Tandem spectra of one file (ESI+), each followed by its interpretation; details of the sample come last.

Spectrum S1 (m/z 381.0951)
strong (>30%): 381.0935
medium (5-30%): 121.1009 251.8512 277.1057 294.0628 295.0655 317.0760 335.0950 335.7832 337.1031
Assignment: Losses from the precursor: CO2 to 337.1031. Low-mass fragments fit 121.1009 C9H13+. No formula scored well. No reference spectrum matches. tR 4.8 min.

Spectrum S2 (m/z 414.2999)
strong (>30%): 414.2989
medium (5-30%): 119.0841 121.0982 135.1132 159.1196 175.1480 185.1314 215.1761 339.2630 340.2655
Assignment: Ion formula probably C26H40NO3+. May be an in-source fragment. tR 4.8 min.

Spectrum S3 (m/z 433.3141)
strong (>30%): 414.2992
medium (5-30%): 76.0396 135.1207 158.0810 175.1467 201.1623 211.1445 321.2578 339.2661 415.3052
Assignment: Ion formula probably C23H45O7+. May be an in-source fragment. tR 4.8 min.

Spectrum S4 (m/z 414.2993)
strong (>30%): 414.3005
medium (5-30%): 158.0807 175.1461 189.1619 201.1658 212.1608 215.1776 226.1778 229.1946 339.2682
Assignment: Composition C26H40NO3+; not identified further. May be an in-source fragment. tR 4.8 min.

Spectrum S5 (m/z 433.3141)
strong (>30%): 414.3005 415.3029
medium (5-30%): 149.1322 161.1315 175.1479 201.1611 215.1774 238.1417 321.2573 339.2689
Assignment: Ion formula probably C23H45O7+. May be an in-source fragment. tR 4.8 min.

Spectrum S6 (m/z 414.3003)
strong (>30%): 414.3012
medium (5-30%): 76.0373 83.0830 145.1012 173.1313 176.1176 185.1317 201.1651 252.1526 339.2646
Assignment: Low-mass fragments fit 173.1313 C13H17+, 145.1012 C11H13+. No formula scored well. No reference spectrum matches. tR 4.9 min.

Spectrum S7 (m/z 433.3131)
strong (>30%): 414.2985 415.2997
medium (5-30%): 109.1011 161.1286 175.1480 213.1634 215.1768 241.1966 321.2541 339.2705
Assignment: Ion formula probably C23H45O7+. May be an in-source fragment. tR 4.9 min.

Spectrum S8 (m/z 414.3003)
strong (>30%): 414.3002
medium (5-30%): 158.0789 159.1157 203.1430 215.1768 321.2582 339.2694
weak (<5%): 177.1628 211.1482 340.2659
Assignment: Composition C26H40NO3+; not identified further. May be an in-source fragment. tR 4.9 min.

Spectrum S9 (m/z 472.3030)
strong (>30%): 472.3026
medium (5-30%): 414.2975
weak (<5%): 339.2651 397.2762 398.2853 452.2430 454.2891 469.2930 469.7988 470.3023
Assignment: [M+Na]+ of C26H43NO5; a weak lead is glycodeoxycholic acid, CC(CCC(=O)NCC(=O)O)C1CCC2C3CCC4CC(O)CCC4(C)C3CC(O)C12C or something close to it. tR 4.9 min.

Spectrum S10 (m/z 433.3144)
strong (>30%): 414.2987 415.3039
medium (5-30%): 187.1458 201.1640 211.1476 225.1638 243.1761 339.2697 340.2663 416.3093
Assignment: Composition C23H45O7+; not identified further. May be an in-source fragment. tR 4.9 min.

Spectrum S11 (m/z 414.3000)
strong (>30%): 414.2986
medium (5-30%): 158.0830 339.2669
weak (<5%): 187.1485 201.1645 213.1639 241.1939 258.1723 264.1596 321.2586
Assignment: Composition C26H40NO3+; not identified further. May be an in-source fragment. tR 4.9 min.

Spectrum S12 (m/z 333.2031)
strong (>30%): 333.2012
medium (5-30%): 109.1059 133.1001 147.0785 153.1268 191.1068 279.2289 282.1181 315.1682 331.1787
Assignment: Low-mass fragments fit 153.1268 C10H17O+, 133.1001 C10H13+. No formula scored well. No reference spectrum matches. tR 4.9 min.

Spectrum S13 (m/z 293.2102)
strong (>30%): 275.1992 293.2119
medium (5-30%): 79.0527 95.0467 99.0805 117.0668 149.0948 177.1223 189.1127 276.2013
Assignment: Losses from the precursor: H2O to 275.1992. Formula candidates: C18H29O3+ 0.84. Top candidate: [M+H]+ of C18H28O3. If C18H29O3+: fragment formulas: 275.1992 C18H27O2+, 149.0948 C10H13O+, 99.0805 C6H11O+. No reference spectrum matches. tR 5.0 min.

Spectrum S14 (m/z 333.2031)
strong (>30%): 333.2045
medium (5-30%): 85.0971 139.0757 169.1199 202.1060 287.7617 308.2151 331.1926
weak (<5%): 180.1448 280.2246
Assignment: Ion formula probably C20H29O4+. A better scan would help confirm this. tR 5.0 min.

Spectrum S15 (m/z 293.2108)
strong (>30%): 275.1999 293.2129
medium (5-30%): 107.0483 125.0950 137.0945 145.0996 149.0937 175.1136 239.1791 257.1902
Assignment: Losses from the precursor: H2O to 275.1999, 2 H2O to 257.1902, 3 H2O to 239.1791. Formula candidates: C18H29O3+ 0.92. If C18H29O3+: peaks explained: 275.1999 C18H27O2+, 239.1791 C18H23+, 145.0996 C11H13+, 137.0945 C9H13O+, 125.0950 C8H13O+, 107.0483 C7H7O+. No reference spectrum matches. tR 5.0 min.

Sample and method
Organism: Homo sapiens
Mass spectrometer: maXis
Study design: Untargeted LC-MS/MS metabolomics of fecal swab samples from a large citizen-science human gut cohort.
Material: feces
Extract: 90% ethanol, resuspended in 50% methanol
Data set: AmericanGut3K dataset
